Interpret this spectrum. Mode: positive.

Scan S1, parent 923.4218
69.0699:143[C5H9+] 71.0855:370[C5H11+] 81.0334:115[C5H5O+] 99.0803:558[C6H11O+] 109.0283:862[C6H5O2+] 110.0316:124 127.0387:334[C6H7O3+] 169.0492:178[C8H9O4+] 863.3999:113[C42H64NaO17+] 923.4221:999[precursor]
What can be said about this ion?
Tentative composition C44H68NaO19+. Estimated probability 0.56. RT 527 s.

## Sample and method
Species: Alternaria
MS platform: Q Exactive
Preparation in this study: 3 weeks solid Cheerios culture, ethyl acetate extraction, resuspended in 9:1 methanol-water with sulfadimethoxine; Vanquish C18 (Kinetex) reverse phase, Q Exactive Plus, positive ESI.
Sample: material: fungal culture extract; method: C18 reverse phase, positive ESI, Q Exactive; extract: ethyl acetate; time: 3 weeks
Study: Chemical and Genetic Fungal Diversity
Tags: LCMS, ALTERNARIA
